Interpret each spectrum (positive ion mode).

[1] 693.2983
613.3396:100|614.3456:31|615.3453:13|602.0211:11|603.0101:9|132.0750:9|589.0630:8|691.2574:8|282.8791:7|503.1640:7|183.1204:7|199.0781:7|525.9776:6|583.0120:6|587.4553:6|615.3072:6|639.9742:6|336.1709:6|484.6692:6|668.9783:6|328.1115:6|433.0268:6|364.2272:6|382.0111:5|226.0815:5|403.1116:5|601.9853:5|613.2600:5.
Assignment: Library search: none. No formula scored well. Losses from the precursor: SO3 to 613.3396. Observed at 2.9 min.

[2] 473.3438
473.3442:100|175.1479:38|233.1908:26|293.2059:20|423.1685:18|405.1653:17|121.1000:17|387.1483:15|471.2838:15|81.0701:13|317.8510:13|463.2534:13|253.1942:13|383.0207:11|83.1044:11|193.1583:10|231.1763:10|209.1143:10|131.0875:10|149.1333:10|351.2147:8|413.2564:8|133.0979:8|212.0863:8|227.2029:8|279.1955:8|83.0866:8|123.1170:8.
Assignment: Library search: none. No formula scored well. Small ions: 123.1170 C9H15+, 81.0701 C6H9+. Observed at 5.6 min.

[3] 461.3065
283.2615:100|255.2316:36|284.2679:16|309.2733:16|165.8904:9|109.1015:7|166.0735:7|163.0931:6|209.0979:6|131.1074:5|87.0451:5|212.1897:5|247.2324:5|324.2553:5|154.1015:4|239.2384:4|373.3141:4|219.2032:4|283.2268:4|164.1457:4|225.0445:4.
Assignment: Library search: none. No formula scored well. Small ions: 131.1074 C7H15O2+, 109.1015 C8H13+. Observed at 7.5 min.

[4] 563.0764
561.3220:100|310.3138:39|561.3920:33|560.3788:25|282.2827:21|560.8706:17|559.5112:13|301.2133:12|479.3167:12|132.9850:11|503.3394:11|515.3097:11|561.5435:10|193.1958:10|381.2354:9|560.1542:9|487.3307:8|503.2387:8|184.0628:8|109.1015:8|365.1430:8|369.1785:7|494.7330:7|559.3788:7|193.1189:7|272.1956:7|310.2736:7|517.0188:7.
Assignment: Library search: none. No formula scored well. Small ions: 109.1015 C8H13+. Observed at 10.2 min.

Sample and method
Source: Homo sapiens
Mass spectrometer: maXis
Study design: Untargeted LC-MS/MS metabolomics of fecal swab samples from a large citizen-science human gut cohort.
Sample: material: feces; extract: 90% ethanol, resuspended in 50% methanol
Dataset: AmericanGut3K dataset
Accession: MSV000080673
